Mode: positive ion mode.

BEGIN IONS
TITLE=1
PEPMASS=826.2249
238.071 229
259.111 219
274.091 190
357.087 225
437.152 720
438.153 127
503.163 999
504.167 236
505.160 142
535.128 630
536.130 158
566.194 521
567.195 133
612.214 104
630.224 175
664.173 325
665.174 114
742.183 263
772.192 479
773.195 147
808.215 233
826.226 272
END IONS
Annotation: Mass differences fit H2O to 808.215, 3 H2O to 772.192, C6H10O5 to 664.173. Retention 0.8 min.

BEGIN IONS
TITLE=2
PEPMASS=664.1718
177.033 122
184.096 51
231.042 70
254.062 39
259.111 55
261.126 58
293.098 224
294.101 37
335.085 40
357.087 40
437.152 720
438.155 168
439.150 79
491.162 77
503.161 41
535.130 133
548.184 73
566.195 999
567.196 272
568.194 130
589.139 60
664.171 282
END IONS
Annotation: Mass differences fit H3PO4 to 566.195, C5H7NO3 to 535.130. Retention 0.7 min.

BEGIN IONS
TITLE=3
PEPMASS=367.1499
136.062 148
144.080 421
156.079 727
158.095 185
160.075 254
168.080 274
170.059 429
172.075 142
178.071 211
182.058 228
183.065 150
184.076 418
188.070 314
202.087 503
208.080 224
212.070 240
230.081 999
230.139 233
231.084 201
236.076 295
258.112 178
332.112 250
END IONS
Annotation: Mass differences fit H2O + NH3 to 332.112. Fragments with one fitting formula: 158.095 C11H12N+. Retention 0.5 min.

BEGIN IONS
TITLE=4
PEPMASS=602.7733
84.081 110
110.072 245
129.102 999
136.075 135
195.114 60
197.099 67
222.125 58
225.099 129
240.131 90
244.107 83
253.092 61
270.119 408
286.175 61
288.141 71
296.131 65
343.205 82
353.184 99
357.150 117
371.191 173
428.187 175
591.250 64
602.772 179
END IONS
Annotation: Fragments with one fitting formula: 136.075 C8H10NO+, 129.102 C6H13N2O+, 84.081 C5H10N+. Retention 2.9 min.

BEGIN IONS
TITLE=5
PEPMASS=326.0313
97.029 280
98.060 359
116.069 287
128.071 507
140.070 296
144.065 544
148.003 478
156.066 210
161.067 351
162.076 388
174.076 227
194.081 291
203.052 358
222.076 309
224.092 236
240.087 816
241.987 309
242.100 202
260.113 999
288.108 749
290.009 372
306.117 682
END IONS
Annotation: Mass differences fit 2 H2O to 290.009. Fragments with one fitting formula: 156.066 C7H10NO3+, 140.070 C7H10NO2+, 98.060 C5H8NO+, 97.029 C5H5O2+. Retention 0.3 min.

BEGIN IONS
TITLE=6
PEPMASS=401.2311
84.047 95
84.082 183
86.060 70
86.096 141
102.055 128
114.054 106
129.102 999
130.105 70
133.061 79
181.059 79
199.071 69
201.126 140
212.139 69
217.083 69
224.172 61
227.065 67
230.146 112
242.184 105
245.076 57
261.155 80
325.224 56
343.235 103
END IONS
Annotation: Fragments with one fitting formula: 114.054 C5H8NO2+, 102.055 C4H8NO2+, 86.096 C5H12N+, 86.060 C4H8NO+. Retention 2.7 min.

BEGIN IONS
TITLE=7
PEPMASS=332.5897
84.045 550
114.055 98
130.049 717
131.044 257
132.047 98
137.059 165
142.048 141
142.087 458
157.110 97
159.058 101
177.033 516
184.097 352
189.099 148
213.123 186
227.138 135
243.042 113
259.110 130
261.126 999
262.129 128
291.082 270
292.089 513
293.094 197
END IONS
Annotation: Fragments with one fitting formula: 130.049 C5H8NO3+, 114.055 C5H8NO2+. Retention 0.7 min.

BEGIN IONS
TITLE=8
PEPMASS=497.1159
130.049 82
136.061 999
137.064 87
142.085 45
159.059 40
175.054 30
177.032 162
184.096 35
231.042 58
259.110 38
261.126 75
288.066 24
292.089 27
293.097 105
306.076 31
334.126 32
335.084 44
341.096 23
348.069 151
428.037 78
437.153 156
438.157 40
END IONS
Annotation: Fragments with one fitting formula: 136.061 C5H6N5+, 130.049 C5H8NO3+. Retention 0.8 min.

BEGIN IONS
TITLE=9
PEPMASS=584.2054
147.058 336 C5H11N2OS+
149.074 150 C5H13N2OS+
177.032 163
181.047 64 C5H13N2OS2+
231.043 245
254.062 111
288.065 52
293.099 56
308.074 70
325.100 999
326.102 173
327.093 101
379.112 109
391.111 59
436.129 74
437.150 168
454.141 274 C15H28N5O7S2+
455.149 71
456.142 51
509.177 73
566.193 186 C21H36N5O9S2+ (H2O lost)
584.207 71 C21H38N5O10S2+ (precursor)
END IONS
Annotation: Best ion formula, uncertain: C21H38N5O10S2+. Retention 1.8 min.

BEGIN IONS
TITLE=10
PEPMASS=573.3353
86.097 34 C5H12N+
112.088 28
114.054 31 C5H8NO2+
115.088 34
120.065 19 C4H10NO3+
185.091 50 C8H13N2O3+
186.122 26 C8H16N3O2+
202.120 20
211.118 316
212.119 39
225.171 34 C11H21N4O+
233.152 49 C15H21O2+
313.193 50
324.165 38
341.194 149 C18H29O6+
342.200 21
372.225 38
389.251 31
426.285 22
454.274 25
555.322 27 C24H43N8O7+ (H2O lost)
573.335 999 C24H45N8O8+ (precursor)
END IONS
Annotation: Likely formula C24H44N8O8 ([M+H]+, ion C24H45N8O8+). Retention 2.9 min.

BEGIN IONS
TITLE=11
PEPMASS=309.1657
84.081 999 C5H10N+
86.096 138 C5H12N+
111.043 175 C6H7O2+
112.113 254 C7H14N+
128.070 755 C6H10NO2+
129.138 153 C7H17N2+
130.085 594 C6H12NO2+
142.086 167 C7H12NO2+
164.108 198
168.101 138 C9H14NO2+
176.069 174
176.094 140 C10H12N2O+•
180.101 151 C10H14NO2+
212.129 258
216.122 183 C10H18NO4+ (C2H7NO3 lost)
225.124 447 C11H17N2O3+ (CH8O4 lost)
226.014 452
228.122 210 C11H18NO4+ (CH7NO3 lost)
256.118 147 C12H18NO5+ (2 H2O + NH3 lost)
273.142 272 C12H21N2O5+ (2 H2O lost)
274.036 555
274.127 153 C12H20NO6+ (H2O + NH3 lost)
END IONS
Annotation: [M+H]+ of C12H24N2O7; best candidate, uncertain: fructosyl-lysine, NC(CCCCNCC(=O)C(O)C(O)C(O)CO)C(=O)O. Retention 0.2 min.
Chance of each structure for C12H24N2O7 [M+H]+: fructosyl-lysine, NC(CCCCNCC(=O)C(O)C(O)C(O)CO)C(=O)O: 58%; e-Fructoselysine, NC(CCCCNCC1(O)OC(CO)C(O)C1O)C(=O)O: 4%; NC(CCCCNCC1(O)OCC(O)C(O)C1O)C(=O)O: 4%; other: 34%

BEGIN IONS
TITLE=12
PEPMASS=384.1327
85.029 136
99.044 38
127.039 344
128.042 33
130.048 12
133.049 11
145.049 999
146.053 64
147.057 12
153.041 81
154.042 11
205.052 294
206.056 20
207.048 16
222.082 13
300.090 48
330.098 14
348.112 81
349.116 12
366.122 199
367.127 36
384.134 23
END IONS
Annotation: Mass differences fit H2O to 366.122. Fragments with one fitting formula: 127.039 C6H7O3+. Retention 0.4 min.

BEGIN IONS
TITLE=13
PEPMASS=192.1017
106.065 77 C7H8N+ (C4H6O2 lost)
107.048 60 C7H7O+ (C4H7NO lost)
107.071 43
108.079 163
122.061 72
132.080 31 C9H10N+ (C2H4O2 lost)
134.060 416 C8H8NO+ (C3H6O lost)
135.042 51
135.064 34
139.060 56
149.081 51
150.091 422 C9H12NO+ (C2H2O lost)
151.094 59
164.071 73 C9H10NO2+ (C2H4 lost)
174.090 53
181.073 200
182.078 30
192.102 999 C11H14NO2+ (precursor)
END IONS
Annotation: The ion is C11H14NO2+. A better scan would help confirm this. Retention 2.5 min.

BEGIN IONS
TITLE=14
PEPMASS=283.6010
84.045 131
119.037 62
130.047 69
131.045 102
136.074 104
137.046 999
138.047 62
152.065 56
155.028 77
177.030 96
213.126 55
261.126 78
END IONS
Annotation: Unassigned. Retention 0.7 min.

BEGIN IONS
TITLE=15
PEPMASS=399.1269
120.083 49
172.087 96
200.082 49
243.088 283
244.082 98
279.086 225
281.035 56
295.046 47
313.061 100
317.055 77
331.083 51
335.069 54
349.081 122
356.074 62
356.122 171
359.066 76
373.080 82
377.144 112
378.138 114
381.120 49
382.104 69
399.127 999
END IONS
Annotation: [M+Na]+ of C17H20N4O6; best candidate, uncertain: Riboflavin, Cc1cc2nc3c(=O)[nH]c(=O)nc-3n(CC(O)C(O)C(O)CO)c2cc1C. Retention 2.8 min.

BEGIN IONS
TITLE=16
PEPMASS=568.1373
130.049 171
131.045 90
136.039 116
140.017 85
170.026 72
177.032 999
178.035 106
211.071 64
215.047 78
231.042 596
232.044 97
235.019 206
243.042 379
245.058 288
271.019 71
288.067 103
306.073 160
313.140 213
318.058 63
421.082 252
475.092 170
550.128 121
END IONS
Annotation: Unassigned. Retention 0.6 min.

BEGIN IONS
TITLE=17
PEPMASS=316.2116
81.071 55
84.081 74 C5H10N+
102.091 999 C5H12NO+
103.098 34
115.039 126 C5H7O3+
123.117 347 C9H15+
124.120 39
128.108 165
136.062 167
149.050 33
308.873 50
316.212 151 C16H30NO5+ (precursor)
END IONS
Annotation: Likely formula C16H29NO5 ([M+H]+, ion C16H30NO5+). Class: Fatty Acyls. Retention 2.4 min.
Chance of each structure for C16H29NO5 [M+H]+: COC(=O)CCC(=O)OCCN1C(C)(C)CC(O)CC1(C)C: 11%; CC1(C)CC(OC(=O)CCCC(=O)O)CC(C)(C)N1CCO (in silico): 3%; COC(=O)CCC(=O)OC1CC(C)(C)N(CCO)C(C)(C)C1 (in silico): 3%; other: 83%

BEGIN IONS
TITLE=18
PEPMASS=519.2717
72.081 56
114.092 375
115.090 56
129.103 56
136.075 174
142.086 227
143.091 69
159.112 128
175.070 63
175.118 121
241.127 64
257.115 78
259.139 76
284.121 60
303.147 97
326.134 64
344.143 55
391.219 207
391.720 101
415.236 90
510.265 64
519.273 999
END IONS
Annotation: Fragments with one fitting formula: 129.103 C6H13N2O+, 114.092 C6H12NO+, 72.081 C4H10N+. Retention 2.9 min.

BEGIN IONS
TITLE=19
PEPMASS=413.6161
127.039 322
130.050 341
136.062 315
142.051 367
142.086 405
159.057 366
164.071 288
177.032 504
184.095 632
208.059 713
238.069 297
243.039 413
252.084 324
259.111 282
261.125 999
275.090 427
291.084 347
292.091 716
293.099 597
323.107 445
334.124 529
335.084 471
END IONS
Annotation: Fragments with one fitting formula: 142.086 C7H12NO2+, 130.050 C5H8NO3+, 127.039 C6H7O3+. Retention 0.8 min.

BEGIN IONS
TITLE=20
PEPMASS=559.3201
112.089 25
115.087 53 C5H11N2O+
157.104 29
185.092 80 C8H13N2O3+
186.124 42 C8H16N3O2+
211.119 237
212.124 34
219.134 32
225.168 20 C6H21N6O3+
313.197 60
324.170 34
341.192 194
342.194 29
358.210 60 C20H28N3O3+
359.205 34
426.286 38 C22H34N8O+•
437.251 17
454.279 47
472.282 46
473.281 24 C19H37N8O6+ (C4H6O2 lost)
541.311 51 C23H41N8O7+ (H2O lost)
559.320 999 C23H43N8O8+ (precursor)
END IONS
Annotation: Likely formula C23H42N8O8 ([M+H]+, ion C23H43N8O8+). Retention 2.3 min.

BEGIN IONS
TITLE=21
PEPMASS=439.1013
98.984 52 H4O4P+
136.060 130 C4H10NO4+
172.086 73 C10H10N3+
198.064 51
214.096 76
216.075 50 C11H10N3O2+
224.118 57
243.087 426 C12H11N4O2+
244.086 93 C16H10N3+
254.129 63 C15H16N3O+
298.107 55
323.111 158
334.100 90
341.125 567 C17H17N4O4+ (H3PO4 lost)
342.130 187
359.133 199 C17H19N4O5+ (HPO3 lost)
360.137 57
396.097 581
397.096 135
421.090 260 C17H18N4O7P+ (H2O lost)
422.092 86
439.100 999 C17H20N4O8P+ (precursor)
END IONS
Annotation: Likely formula C17H19N4O8P ([M+H]+, ion C17H20N4O8P+). Retention 2.4 min.
Chance of each structure for C17H19N4O8P [M+H]+: Cc1cc2nc3c(O)nc(=O)nc-3n(CC(O)C(O)C3COP(=O)(O)O3)c2cc1C: 14%; Cc1cc2nc3c(=O)[nH]c(=O)nc-3n(C=CC(O)C(O)COP(=O)(O)O)c2cc1C (in silico): 5%; Cc1cc2nc3c(=O)[nH]c(=O)nc-3n(CC(O)C3OP(=O)(O)OCC3O)c2cc1C (in silico): 3%; other: 78%

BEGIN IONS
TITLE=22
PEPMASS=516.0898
97.030 23
119.032 23
136.061 999 C5H6N5+
137.062 94
250.095 17
312.049 44
326.010 22
330.061 31
331.058 22
344.024 40
348.072 20
362.023 25
363.062 25
397.047 34
401.027 19
411.012 31
415.057 30
429.022 100
430.024 24
431.021 20
447.036 47
502.078 59
END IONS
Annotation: Likely formula C14H23N5O12P2 ([M+H]+, ion C14H24N5O12P2+). Retention 0.8 min.
Chance of each structure for C14H23N5O12P2 [M+H]+: CC(O)C(O)COP(=O)(O)OP(=O)(O)OCC1OC(n2cnc3c(N)ncnc32)C(O)C1O: 50%; other: 50%

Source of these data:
Organism: Mus musculus
Mass spectrometer: impact
Study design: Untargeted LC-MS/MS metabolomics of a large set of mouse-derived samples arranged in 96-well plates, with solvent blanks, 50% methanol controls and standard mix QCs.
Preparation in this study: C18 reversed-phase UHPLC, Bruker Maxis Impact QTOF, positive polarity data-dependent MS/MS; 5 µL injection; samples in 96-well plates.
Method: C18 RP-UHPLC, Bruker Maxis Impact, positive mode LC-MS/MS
